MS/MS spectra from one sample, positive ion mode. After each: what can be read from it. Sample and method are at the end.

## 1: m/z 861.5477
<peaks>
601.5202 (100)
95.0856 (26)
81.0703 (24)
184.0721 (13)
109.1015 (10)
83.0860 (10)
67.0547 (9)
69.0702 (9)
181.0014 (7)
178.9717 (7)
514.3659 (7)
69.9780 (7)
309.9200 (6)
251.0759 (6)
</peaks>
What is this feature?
C45H82O13P+; most likely C45H81O13P as [M+H]+. No structure assigned. Retention 573 s.

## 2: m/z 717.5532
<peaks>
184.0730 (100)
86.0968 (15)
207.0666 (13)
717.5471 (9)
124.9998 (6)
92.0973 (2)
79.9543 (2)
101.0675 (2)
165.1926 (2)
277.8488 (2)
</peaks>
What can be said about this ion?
Best ion formula, uncertain: C39H78N2O7P+. Retention 465 s.

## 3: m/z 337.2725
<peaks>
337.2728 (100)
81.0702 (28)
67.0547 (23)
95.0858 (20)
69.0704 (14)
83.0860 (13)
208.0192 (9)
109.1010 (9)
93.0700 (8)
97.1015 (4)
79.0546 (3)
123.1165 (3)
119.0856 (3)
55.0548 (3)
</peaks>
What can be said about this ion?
Likely the lipid MG 18:2 (C21H38O4, [M+H-H2O]+). Retention 810 s.

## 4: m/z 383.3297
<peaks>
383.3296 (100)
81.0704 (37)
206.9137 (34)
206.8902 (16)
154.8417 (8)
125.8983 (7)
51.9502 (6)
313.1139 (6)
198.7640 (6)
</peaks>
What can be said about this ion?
Best ion formula, uncertain: C27H43O+. Retention 563 s.

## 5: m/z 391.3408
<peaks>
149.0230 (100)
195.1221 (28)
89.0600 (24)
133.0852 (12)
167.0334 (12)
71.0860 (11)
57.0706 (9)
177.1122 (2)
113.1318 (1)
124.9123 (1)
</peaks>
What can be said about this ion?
Best ion formula, uncertain: C22H47O5+. Retention 140 s.

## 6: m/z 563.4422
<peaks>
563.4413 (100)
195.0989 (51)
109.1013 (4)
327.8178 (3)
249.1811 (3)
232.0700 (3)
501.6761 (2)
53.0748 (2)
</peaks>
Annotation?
Best ion formula, uncertain: C36H60NaO3+. Retention 787 s.
Possible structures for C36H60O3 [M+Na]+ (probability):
  CC(=O)CCCCCCC(=O)OC1CCC2(C)C(=CCC3C2CCC2(C)C(C(C)CCCC(C)C)CCC32)C1 (0.16)
  CC(C)CCCC(C)C1CCC2C3CC=C4CC(OC(=O)CCC(=O)CC(C)(C)C)CCC4(C)C3CCC12C (0.04)
  not listed (0.80)

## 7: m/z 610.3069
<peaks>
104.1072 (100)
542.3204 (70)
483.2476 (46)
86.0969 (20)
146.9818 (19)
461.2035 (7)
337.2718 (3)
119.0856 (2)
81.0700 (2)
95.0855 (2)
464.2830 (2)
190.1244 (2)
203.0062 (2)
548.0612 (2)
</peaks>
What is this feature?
Fragments with one fitting formula: 104.1072 C5H14NO+, 86.0969 C5H12N+. Retention 79 s.

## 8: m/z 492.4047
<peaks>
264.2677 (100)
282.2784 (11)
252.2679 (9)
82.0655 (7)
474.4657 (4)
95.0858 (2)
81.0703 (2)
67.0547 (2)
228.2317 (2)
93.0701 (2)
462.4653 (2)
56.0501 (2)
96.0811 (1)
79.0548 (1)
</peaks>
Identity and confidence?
Best ion formula, uncertain: C30H54NO4+. Retention 606 s.

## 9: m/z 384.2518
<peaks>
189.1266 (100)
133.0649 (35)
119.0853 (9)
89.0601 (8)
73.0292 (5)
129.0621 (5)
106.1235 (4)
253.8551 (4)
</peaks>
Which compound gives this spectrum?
Fragments with one fitting formula: 119.0853 C9H11+, 89.0601 C4H9O2+, 73.0292 C3H5O2+. Retention 71 s.

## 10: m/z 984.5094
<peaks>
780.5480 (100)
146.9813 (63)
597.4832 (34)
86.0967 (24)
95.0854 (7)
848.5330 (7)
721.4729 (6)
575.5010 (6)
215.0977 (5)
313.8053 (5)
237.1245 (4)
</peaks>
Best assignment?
Fragments with one fitting formula: 95.0854 C7H11+, 86.0967 C5H12N+. Retention 659 s.

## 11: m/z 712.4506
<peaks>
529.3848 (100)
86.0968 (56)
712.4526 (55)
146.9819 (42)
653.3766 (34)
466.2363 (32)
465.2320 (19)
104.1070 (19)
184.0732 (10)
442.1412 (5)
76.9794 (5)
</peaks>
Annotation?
Fragments with one fitting formula: 104.1070 C5H14NO+, 86.0968 C5H12N+. Retention 148 s.

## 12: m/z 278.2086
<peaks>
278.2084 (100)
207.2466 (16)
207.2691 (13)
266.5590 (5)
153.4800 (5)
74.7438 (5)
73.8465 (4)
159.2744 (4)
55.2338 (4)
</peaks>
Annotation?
Composition C15H29NNaO2+; not identified further. This ion alone may not settle the call. Retention 202 s.

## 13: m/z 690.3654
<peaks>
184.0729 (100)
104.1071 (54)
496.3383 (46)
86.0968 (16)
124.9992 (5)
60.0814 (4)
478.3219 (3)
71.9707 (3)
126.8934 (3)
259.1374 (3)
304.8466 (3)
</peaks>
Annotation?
Fragments with one fitting formula: 104.1071 C5H14NO+, 86.0968 C5H12N+. Retention 99 s.

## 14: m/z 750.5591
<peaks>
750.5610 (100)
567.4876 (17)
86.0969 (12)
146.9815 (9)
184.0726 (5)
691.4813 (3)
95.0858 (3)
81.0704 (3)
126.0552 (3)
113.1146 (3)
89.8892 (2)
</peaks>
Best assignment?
Likely the lipid SM 36:3;O2 (C41H79N2O6P, [M+Na]+). The selected precursor is its M+1 isotope peak. Retention 525 s.

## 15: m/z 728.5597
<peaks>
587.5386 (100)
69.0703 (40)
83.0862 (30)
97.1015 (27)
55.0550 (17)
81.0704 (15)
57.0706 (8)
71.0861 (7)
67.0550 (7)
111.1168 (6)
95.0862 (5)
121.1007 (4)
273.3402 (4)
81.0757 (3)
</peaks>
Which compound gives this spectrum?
Best ion formula, uncertain: C41H79NO7P+. Class: Glycerophospholipids. This scan alone may not settle the call. Retention 756 s.

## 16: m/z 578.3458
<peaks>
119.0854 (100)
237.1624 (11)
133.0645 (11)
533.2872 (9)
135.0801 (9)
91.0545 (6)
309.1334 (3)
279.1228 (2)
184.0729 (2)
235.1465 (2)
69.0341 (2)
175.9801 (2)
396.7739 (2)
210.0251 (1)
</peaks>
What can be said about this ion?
Ranked ion formulas (unconfirmed): C28H53NO9P+ (90% of fragment height). Fragments with one fitting formula: 119.0854 C9H11+, 91.0545 C7H7+. Retention 72 s.

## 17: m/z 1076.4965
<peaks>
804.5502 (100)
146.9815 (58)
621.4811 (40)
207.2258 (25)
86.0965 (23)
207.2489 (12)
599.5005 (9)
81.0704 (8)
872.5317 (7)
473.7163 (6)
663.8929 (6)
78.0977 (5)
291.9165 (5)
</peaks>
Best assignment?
Fragments with one fitting formula: 86.0965 C5H12N+, 81.0704 C6H9+. Retention 545 s.

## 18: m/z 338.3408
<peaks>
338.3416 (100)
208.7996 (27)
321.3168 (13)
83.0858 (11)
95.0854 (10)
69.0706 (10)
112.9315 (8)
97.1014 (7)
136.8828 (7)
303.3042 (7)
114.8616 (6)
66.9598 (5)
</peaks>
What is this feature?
Composition C22H44NO+; not identified further. Retention 457 s.

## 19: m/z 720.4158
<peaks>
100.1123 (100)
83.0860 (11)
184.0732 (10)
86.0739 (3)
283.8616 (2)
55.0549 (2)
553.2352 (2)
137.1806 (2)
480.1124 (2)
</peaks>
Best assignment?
Ranked ion formulas (unconfirmed): C35H62NO14+ (76% of fragment height). Fragments with one fitting formula: 100.1123 C6H14N+, 83.0860 C6H11+. Retention 221 s.

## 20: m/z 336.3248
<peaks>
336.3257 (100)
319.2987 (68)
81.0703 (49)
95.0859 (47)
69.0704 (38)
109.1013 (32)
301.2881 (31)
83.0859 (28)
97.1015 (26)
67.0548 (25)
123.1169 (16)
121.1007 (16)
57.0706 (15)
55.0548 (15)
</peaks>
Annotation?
Tentatively the lipid FA 22:2 amide (C22H41NO, [M+H]+). Retention 87 s.

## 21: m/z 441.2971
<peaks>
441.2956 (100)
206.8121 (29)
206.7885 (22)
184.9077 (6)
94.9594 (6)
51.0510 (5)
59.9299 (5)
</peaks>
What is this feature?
Best ion formula, uncertain: C26H42NaO4+. This ion alone may not settle the call. Retention 362 s.

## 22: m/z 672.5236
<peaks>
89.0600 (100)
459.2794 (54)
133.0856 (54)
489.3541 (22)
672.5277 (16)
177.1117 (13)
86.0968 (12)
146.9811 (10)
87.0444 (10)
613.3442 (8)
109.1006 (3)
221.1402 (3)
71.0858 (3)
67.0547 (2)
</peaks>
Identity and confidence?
C34H74NO11+; most likely C34H70O11 as [M+NH4]+. No structure assigned. Retention 118 s.
Possible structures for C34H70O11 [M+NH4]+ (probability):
  CCCCCCCCCCCCCCOCCOCCOCCOCCOCCOCCOCCOCCOCCOCCO (0.28)
  CCCCCCCCCCCCC(C)OCCOCCOCCOCCOCCOCCOCCOCCOCCOCCO (in silico) (0.05)
  not listed (0.67)

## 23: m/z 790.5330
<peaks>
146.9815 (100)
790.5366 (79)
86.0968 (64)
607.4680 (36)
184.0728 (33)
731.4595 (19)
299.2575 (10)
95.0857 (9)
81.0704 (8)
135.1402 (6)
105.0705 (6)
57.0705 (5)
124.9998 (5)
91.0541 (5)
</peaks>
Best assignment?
C43H78NNaO8P+; most likely C43H78NO8P as [M+Na]+. No structure assigned. Retention 557 s.

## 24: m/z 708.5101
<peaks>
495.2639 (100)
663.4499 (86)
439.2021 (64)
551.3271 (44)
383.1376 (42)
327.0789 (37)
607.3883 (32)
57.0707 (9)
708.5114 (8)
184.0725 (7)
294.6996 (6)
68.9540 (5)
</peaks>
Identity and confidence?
Ranked ion formulas (unconfirmed): C37H76NO7P2+ (93% of fragment height). Fragments with one fitting formula: 57.0707 C4H9+. Retention 739 s.

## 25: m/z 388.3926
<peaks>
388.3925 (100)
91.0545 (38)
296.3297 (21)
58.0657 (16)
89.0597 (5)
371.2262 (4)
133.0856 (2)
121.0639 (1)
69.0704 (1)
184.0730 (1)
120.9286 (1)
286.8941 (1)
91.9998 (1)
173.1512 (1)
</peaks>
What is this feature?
[M]+ of C27H50N: N-Benzyldimethylstearyl ammonium, CCCCCCCCCCCCCCCCCC[N+](C)(C)Cc1ccccc1, or an isomer much like it. Class: Benzene and substituted derivatives. This scan alone may not settle the call. Retention 134 s.
Possible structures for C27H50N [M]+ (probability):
  N-Benzyldimethylstearyl ammonium, CCCCCCCCCCCCCCCCCC[N+](C)(C)Cc1ccccc1 (0.92)
  not listed (0.08)

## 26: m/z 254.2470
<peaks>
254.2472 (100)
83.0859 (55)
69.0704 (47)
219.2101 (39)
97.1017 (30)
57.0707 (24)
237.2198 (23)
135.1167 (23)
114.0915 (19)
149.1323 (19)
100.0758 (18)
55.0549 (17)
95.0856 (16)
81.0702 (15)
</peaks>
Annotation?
C16H32NO+; most likely C16H31NO as [M+H]+. No structure assigned. Retention 300 s.

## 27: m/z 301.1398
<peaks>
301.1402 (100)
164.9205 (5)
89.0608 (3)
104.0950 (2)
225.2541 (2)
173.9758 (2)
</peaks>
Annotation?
Best ion formula, uncertain: C16H22NaO4+. This ion alone may not settle the call. Retention 500 s.

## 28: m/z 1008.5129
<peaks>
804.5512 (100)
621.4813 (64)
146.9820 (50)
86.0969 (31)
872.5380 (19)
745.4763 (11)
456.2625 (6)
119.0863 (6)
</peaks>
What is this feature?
Fragments with one fitting formula: 119.0863 C9H11+, 86.0969 C5H12N+. Retention 618 s.

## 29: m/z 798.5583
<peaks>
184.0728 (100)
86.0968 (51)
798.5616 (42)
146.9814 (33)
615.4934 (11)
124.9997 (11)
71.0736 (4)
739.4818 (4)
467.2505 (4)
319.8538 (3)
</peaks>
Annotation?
Best ion formula, uncertain: C42H82NNaO9P+. This ion alone may not settle the call. Retention 617 s.

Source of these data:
Sample origin: Homo sapiens
MS platform: Q-Exactive HF
Study design: Metabolomic and lipidomic profiling of samples from people taking part in intensive mindfulness training retreats. Samples were collected before and after the training to look for molecular changes linked to mindfulness.
This injection: treatment: before mindfulness training (control); time: before training
Study: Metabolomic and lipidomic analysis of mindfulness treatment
